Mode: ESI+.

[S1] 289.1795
71.050; 23 <C4H7O+> / 79.055; 13 <C6H7+> / 81.070; 13 <C6H9+> / 93.070; 13 <C7H9+> / 95.086; 12 <C7H11+> /
98.984; 13 / 105.070; 18 <C8H9+> / 117.070; 11 <C9H9+> / 119.086; 20 <C9H11+> / 121.065; 11 <C8H9O+> /
123.081; 14 <C8H11O+> / 131.086; 15 <C10H11+> / 133.065; 11 <C9H9O+> / 133.101; 15 <C10H13+> / 135.080; 13 <C9H11O+> /
143.085; 17 <C11H11+> / 145.101; 16 <C11H13+> / 147.080; 19 <C10H11O+> / 159.080; 28 <C11H11O+> / 159.117; 41 <C12H15+> /
161.096; 21 <C11H13O+> / 162.973; 12 / 169.101; 17 <C13H13+> / 173.096; 16 <C12H13O+> / 183.117; 16 <C14H15+> /
185.096; 11 <C13H13O+> / 187.111; 23 <C13H15O+> / 201.127; 17 <C14H17O+ (loss of C4H8O2)> / 203.106; 15 <C13H15O2+ (loss of C5H10O)> / 211.148; 15 <C16H19+ (loss of C2H6O3)> /
225.163; 23 <C17H21+ (loss of CH2O2 + H2O)> / 229.159; 19 <C16H21O+ (loss of C2H4O2)> / 243.174; 29 <C17H23O+ (loss of CH2O2)> / 253.158; 26 / 271.169; 77 /
289.179; 100 <C18H25O3+ (precursor)>
Assignment: The ion is C18H25O3+. Estimated probability 1.00. Elutes at 8.7 min.
Chance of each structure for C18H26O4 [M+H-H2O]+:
  CCC=CCC1=C(C=CC(O)CCCCC(=O)O)CCC1=O 9%
  CCC(O)C=CC1C(=O)C=CC1CC=CCCCCC(=O)O 7%
  CCC(O)C=CC1C=CC(=O)C1CC=CCCCCC(=O)O 5%
  other 79%

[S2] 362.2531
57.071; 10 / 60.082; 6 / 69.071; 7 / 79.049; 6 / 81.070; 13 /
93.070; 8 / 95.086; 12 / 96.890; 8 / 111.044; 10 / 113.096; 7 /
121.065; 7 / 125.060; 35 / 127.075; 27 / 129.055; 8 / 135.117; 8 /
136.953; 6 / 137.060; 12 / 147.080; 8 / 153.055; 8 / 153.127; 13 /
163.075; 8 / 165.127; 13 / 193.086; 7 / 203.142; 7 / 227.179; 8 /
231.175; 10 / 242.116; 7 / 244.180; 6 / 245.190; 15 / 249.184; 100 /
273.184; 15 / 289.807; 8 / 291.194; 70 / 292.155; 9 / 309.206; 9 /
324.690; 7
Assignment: Tentative composition C18H36NO6+. Elutes at 9.1 min.

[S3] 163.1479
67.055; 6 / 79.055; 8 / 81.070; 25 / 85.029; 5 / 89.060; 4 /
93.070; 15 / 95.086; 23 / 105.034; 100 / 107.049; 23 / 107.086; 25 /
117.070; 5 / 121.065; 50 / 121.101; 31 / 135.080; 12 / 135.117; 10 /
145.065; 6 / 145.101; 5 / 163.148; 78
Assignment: The ion is C12H19+. Elutes at 8.7 min.

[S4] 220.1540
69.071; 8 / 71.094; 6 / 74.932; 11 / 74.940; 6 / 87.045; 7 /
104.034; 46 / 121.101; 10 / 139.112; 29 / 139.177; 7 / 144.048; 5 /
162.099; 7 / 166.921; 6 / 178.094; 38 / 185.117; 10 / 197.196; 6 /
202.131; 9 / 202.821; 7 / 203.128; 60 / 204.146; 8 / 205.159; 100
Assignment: The ion is C10H22NO4+. Elutes at 8.7 min.

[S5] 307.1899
57.071; 19 <C4H9+> / 67.055; 22 <C5H7+> / 71.050; 21 <C4H7O+> / 79.055; 20 <C6H7+> / 81.070; 29 <C6H9+> /
85.065; 19 <C5H9O+> / 87.045; 18 <C4H7O2+> / 91.055; 20 <C7H7+> / 93.070; 23 <C7H9+> / 95.086; 36 <C7H11+> /
98.985; 55 / 105.070; 27 <C8H9+> / 107.049; 44 <C7H7O+> / 107.086; 19 <C8H11+> / 113.096; 32 <C7H13O+> /
117.070; 19 <C9H9+> / 119.086; 31 <C9H11+> / 121.065; 20 <C8H9O+> / 123.081; 32 <C8H11O+> / 133.065; 21 <C9H9O+> /
133.101; 21 <C10H13+> / 135.080; 20 <C9H11O+> / 145.101; 21 <C11H13+> / 149.096; 20 <C10H13O+> / 155.010; 100 /
159.117; 23 <C12H15+> / 161.096; 34 <C11H13O+> / 163.112; 34 <C11H15O+> / 177.091; 22 <C11H13O2+> / 177.127; 24 <C12H17O+> /
179.106; 20 <C11H15O2+> / 243.174; 33 <C17H23O+ (loss of CH2O2 + H2O)> / 261.185; 20 <C17H25O2+ (loss of CH2O2)> / 271.169; 50 / 289.179; 70 /
307.190; 58 <C18H27O4+ (precursor)>
Assignment: The ion is C18H27O4+. Estimated probability 1.00. Elutes at 9.2 min.

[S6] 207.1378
55.055; 9 <C4H7+> / 57.071; 17 <C4H9+> / 80.948; 77 / 81.070; 13 <C6H9+> / 83.086; 9 <C6H11+> /
89.060; 55 / 91.055; 9 <C7H7+> / 93.070; 16 <C7H9+> / 95.050; 12 <C6H7O+> / 95.086; 17 <C7H11+> /
101.097; 11 <C6H13O+> / 105.070; 21 <C8H9+> / 107.050; 14 <C7H7O+> / 107.086; 15 <C8H11+> / 109.065; 10 <C7H9O+ (loss of C6H10O)> /
109.101; 9 <C8H13+ (loss of C5H6O2)> / 119.086; 22 <C9H11+ (loss of C4H8O2)> / 121.101; 11 <C9H13+ (loss of C4H6O2)> / 123.080; 14 <C8H11O+ (loss of C5H8O)> / 125.096; 9 <C8H13O+ (loss of C5H6O)> /
133.101; 20 <C10H13+ (loss of C3H6O2)> / 135.117; 9 <C10H15+ (loss of C3H4O2)> / 137.096; 8 <C9H13O+ (loss of C4H6O)> / 143.085; 9 <C11H11+ (loss of C2H8O2)> / 147.080; 16 <C10H11O+ (loss of C3H8O)> /
147.117; 43 <C11H15+ (loss of C2H4O2)> / 149.023; 20 / 149.096; 10 <C10H13O+ (loss of C3H6O)> / 161.096; 22 <C11H13O+ (loss of C2H6O)> / 161.132; 48 <C12H17+ (loss of CH2O2)> /
171.116; 15 <C13H15+ (loss of 2 H2O)> / 179.143; 38 <C12H19O+ (loss of CO)> / 189.091; 14 / 189.127; 34 <C13H17O+ (loss of H2O)> / 189.164; 22 /
207.138; 100 <C13H19O2+ (precursor)>
Assignment: The ion is C13H19O2+. Estimated probability 1.00. Elutes at 8.9 min.

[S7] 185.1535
55.055; 39 <C4H7+> / 57.034; 31 <C3H5O+> / 57.071; 51 <C4H9+> / 67.055; 35 <C5H7+> / 69.034; 11 <C4H5O+> /
69.071; 51 <C5H9+> / 71.050; 31 <C4H7O+> / 79.055; 21 <C6H7+> / 81.070; 45 <C6H9+> / 83.050; 10 <C5H7O+> /
83.086; 53 <C6H11+> / 85.065; 99 <C5H9O+> / 93.070; 38 <C7H9+ (loss of C4H12O2)> / 95.086; 25 <C7H11+ (loss of C4H10O2)> / 97.065; 15 <C6H9O+ (loss of C5H12O)> /
97.102; 100 <C7H13+ (loss of C4H8O2)> / 99.081; 6 <C6H11O+ (loss of C5H10O)> / 107.086; 49 <C8H11+ (loss of C3H10O2)> / 109.101; 51 <C8H13+ (loss of C3H8O2)> / 111.044; 7 /
111.081; 14 <C7H11O+ (loss of C4H10O)> / 111.117; 8 <C8H15+ (loss of C3H6O2)> / 121.101; 48 <C9H13+ (loss of C2H8O2)> / 123.117; 18 <C9H15+ (loss of C2H6O2)> / 125.060; 10 /
125.096; 52 <C8H13O+ (loss of C3H8O)> / 135.081; 7 / 139.075; 8 / 139.112; 25 <C9H15O+ (loss of C2H6O)> / 143.085; 6 /
149.096; 16 / 149.132; 36 <C11H17+ (loss of 2 H2O)> / 166.982; 17 / 167.107; 24 / 167.143; 33 <C11H19O+ (loss of H2O)> /
185.154; 41 <C11H21O2+ (precursor)>
Assignment: Ion C11H21O2+, likely [M+H]+ of C11H20O2; structure open. Estimated probability 0.80. Elutes at 8.9 min.

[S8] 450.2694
80.948; 20 / 125.096; 31 <C8H13O+> / 171.101; 12 <C9H15O3+> / 189.112; 61 <C9H17O4+> / 227.127; 87 <C12H19O4+> /
241.045; 12 / 245.138; 100 <C12H21O5+> / 397.221; 22 / 415.233; 11 <C21H35O8+ (loss of H2O + NH3)>
Assignment: Tentative composition C21H40NO9+. Elutes at 9.3 min.

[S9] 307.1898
67.055; 24 <C5H7+> / 71.050; 33 <C4H7O+> / 79.055; 29 <C6H7+> / 81.070; 43 <C6H9+> / 87.045; 28 <C4H7O2+> /
93.070; 35 <C7H9+> / 95.086; 26 <C7H11+> / 98.985; 53 / 105.070; 22 <C8H9+> / 107.049; 23 <C7H7O+> /
107.086; 24 <C8H11+> / 109.065; 32 <C7H9O+> / 111.081; 28 <C7H11O+> / 113.096; 35 <C7H13O+> / 119.086; 30 <C9H11+> /
121.065; 31 <C8H9O+> / 121.101; 28 <C9H13+> / 123.081; 25 <C8H11O+> / 125.060; 22 <C7H9O2+> / 133.101; 22 <C10H13+> /
137.046; 28 / 145.101; 25 <C11H13+> / 147.080; 25 <C10H11O+> / 155.010; 100 / 159.117; 30 <C12H15+> /
161.096; 21 <C11H13O+> / 163.112; 44 <C11H15O+> / 175.112; 24 <C12H15O+> / 177.127; 33 <C12H17O+> / 187.112; 24 <C13H15O+> /
225.164; 25 <C17H21+ (loss of CH6O4)> / 243.174; 39 <C17H23O+ (loss of CH2O2 + H2O)> / 253.159; 25 <C18H21O+ (loss of 3 H2O)> / 271.169; 64 <C18H23O2+ (loss of 2 H2O)> / 289.179; 86 /
307.190; 55 <C18H27O4+ (precursor)>
Assignment: The ion is C18H27O4+. Estimated probability 1.00. Elutes at 8.7 min.

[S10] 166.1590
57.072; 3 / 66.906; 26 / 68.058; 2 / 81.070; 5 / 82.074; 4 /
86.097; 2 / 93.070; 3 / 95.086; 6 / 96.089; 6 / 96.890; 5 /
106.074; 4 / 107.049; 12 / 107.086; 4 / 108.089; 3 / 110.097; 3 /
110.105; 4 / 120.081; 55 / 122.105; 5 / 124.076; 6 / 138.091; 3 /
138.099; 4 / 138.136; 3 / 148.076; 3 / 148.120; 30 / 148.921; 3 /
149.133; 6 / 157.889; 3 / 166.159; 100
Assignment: Tentative composition C11H20N+. A better scan would help confirm this. Elutes at 8.9 min.

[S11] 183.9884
86.097; 4 / 165.978; 100 <C7H4NS2+ (loss of H2O)> / 183.988; 79 <C7H6NOS2+ (precursor)>
Assignment: Tentative composition C7H6NOS2+. Estimated probability 0.58. Elutes at 8.8 min.
Chance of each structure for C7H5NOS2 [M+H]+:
  2-hydroxysulfanyl-1,3-benzothiazole, OSc1nc2ccccc2s1 42%
  other 58%

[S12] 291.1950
67.055; 20 <C5H7+> / 71.050; 19 <C4H7O+> / 79.055; 18 <C6H7+> / 81.070; 34 <C6H9+> / 83.086; 17 <C6H11+> /
91.055; 17 <C7H7+> / 93.070; 27 <C7H9+> / 95.086; 23 <C7H11+> / 105.070; 22 <C8H9+> / 107.086; 19 <C8H11+> /
109.065; 16 <C7H9O+> / 119.086; 23 <C9H11+> / 121.101; 27 <C9H13+> / 131.086; 17 <C10H11+> / 133.101; 21 <C10H13+> /
135.117; 17 <C10H15+> / 137.060; 25 <C8H9O2+> / 143.085; 18 <C11H11+> / 145.101; 25 <C11H13+> / 147.080; 23 <C10H11O+> /
147.117; 20 <C11H15+> / 149.096; 20 <C10H13O+> / 157.101; 17 <C12H13+> / 161.096; 24 <C11H13O+> / 161.132; 24 <C12H17+> /
163.112; 22 <C11H15O+> / 171.117; 29 <C13H15+> / 175.112; 17 <C12H15O+> / 189.127; 37 <C13H17O+> / 213.164; 16 <C16H21+ (loss of C2H6O3)> /
227.179; 27 <C17H23+ (loss of CH2O2 + H2O)> / 231.174; 21 <C16H23O+ (loss of C2H4O2)> / 245.190; 34 <C17H25O+ (loss of CH2O2)> / 255.174; 40 <C18H23O+ (loss of 2 H2O)> / 273.184; 100 /
291.195; 79 <C18H27O3+ (precursor)>
Assignment: The ion is C18H27O3+. Estimated probability 1.00. Elutes at 9.3 min.

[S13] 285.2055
57.034; 13 <C3H5O+> / 63.000; 27 / 67.055; 11 <C5H7+> / 71.050; 23 <C4H7O+> / 81.070; 22 <C6H9+> /
85.065; 18 <C5H9O+> / 93.070; 14 <C7H9+> / 95.086; 24 <C7H11+> / 97.101; 16 <C7H13+> / 98.984; 15 /
99.081; 33 <C6H11O+> / 107.086; 21 <C8H11+> / 109.101; 14 <C8H13+> / 113.096; 38 <C7H13O+> / 116.966; 24 /
119.086; 12 <C9H11+> / 121.101; 26 <C9H13+> / 123.081; 13 <C8H11O+> / 125.000; 12 / 125.096; 20 <C8H13O+> /
127.075; 18 <C7H11O2+> / 133.101; 13 <C10H13+> / 135.117; 16 <C10H15+> / 139.112; 16 <C9H15O+> / 141.091; 25 <C8H13O2+> /
147.117; 15 <C11H15+> / 149.132; 14 <C11H17+> / 159.013; 16 / 160.976; 20 / 167.143; 14 <C11H19O+> /
189.112; 13 <C9H17O4+ (loss of C7H12)> / 203.128; 13 <C10H19O4+ (loss of C6H10)> / 222.968; 15 / 231.174; 11 <C16H23O+ (loss of 3 H2O)> / 249.184; 100 /
267.195; 58
Assignment: The ion is C16H29O4+. Estimated probability 0.97. Elutes at 8.9 min.

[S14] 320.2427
67.055; 13 <C5H7+> / 80.948; 6 / 81.070; 37 <C6H9+> / 83.086; 12 <C6H11+> / 85.065; 11 <C5H9O+> /
93.070; 23 <C7H9+> / 95.086; 13 <C7H11+> / 97.102; 6 <C7H13+> / 98.985; 26 / 99.044; 5 <C5H7O2+> /
105.070; 7 <C8H9+> / 109.101; 29 <C8H13+> / 111.081; 7 <C7H11O+> / 119.086; 9 <C9H11+> / 121.101; 7 <C9H13+> /
123.080; 7 <C8H11O+> / 125.096; 12 <C8H13O+> / 133.101; 9 <C10H13+> / 143.073; 7 / 147.116; 7 <C11H15+> /
149.096; 8 <C10H13O+> / 149.132; 33 <C11H17+> / 155.107; 35 <C9H15O2+> / 159.117; 9 <C12H15+> / 171.102; 6 <C9H15O3+> /
173.117; 100 <C9H17O3+> / 177.127; 11 / 179.143; 6 / 187.133; 34 <C10H19O3+> / 189.112; 11 <C9H17O4+> /
195.138; 34 / 213.149; 7 / 221.991; 9 / 231.174; 7 <C16H23O+ (loss of H11NO4)> / 249.184; 48 /
267.194; 10
Assignment: Tentatively the lipid FA 16:1;O3 (C16H30O5, [M+NH4]+). Estimated probability 0.54. Elutes at 8.5 min.

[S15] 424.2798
70.066; 2 <C4H8N+> / 85.102; 2 <C6H13+> / 92.064; 2 / 96.890; 5 / 110.072; 19 <C5H8N3+> /
112.087; 3 <C5H10N3+> / 113.096; 6 <C7H13O+> / 118.086; 2 <C5H12NO2+> / 123.081; 2 <C8H11O+> / 156.077; 39 <C6H10N3O2+> /
236.042; 2 / 322.727; 2 / 331.998; 2 / 378.274; 28 / 380.290; 3 /
424.280; 100 <C22H38N3O5+ (precursor)>
Assignment: Ion C22H38N3O5+, likely [M+H]+ of C22H37N3O5; structure open. Estimated probability 0.89. Elutes at 8.5 min.
Chance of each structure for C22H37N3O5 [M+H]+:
  O=C(O)CCCCCCCCCCCCCCC(=O)NC(Cc1cnc[nH]1)C(=O)O (in silico) 20%
  other 80%

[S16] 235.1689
57.071; 7 <C4H9+> / 59.050; 1 <C3H7O+> / 83.086; 2 <C6H11+> / 93.070; 2 <C7H9+> / 95.086; 3 <C7H11+> /
101.060; 2 <C5H9O2+> / 105.070; 2 <C8H9+> / 107.049; 1 <C7H7O+> / 107.086; 2 <C8H11+> / 109.101; 2 <C8H13+> /
119.086; 2 <C9H11+> / 121.065; 2 <C8H9O+> / 121.101; 2 <C9H13+> / 123.081; 1 <C8H11O+> / 133.065; 1 <C9H9O+> /
133.101; 3 <C10H13+> / 135.117; 2 <C10H15+> / 147.117; 2 <C11H15+ (loss of C4H8O2)> / 161.096; 2 <C11H13O+ (loss of C4H10O)> / 161.132; 1 <C12H17+ (loss of C3H6O2)> /
165.091; 1 <C10H13O2+ (loss of C5H10)> / 171.117; 2 <C13H15+ (loss of C2H8O2)> / 175.075; 2 / 175.111; 1 <C12H15O+ (loss of C3H8O)> / 175.148; 3 <C13H19+ (loss of C2H4O2)> /
179.107; 13 <C11H15O2+ (loss of C4H8)> / 189.091; 2 / 189.128; 3 <C13H17O+ (loss of C2H6O)> / 189.163; 3 <C14H21+ (loss of CH2O2)> / 199.148; 1 <C15H19+ (loss of 2 H2O)> /
207.102; 1 / 217.086; 2 / 217.122; 3 / 217.158; 3 <C15H21O+ (loss of H2O)> / 217.194; 3 /
235.169; 100 <C15H23O2+ (precursor)>
Assignment: The ion is C15H23O2+. A better scan would help confirm this. Estimated probability 0.98. Elutes at 8.9 min.

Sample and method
Species named by the depositors: Bathymodiolus antarcticus|1684310
Acquired on: Q Exactive
Preparation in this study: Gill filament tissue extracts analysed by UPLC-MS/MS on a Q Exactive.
Material: gill filament
Data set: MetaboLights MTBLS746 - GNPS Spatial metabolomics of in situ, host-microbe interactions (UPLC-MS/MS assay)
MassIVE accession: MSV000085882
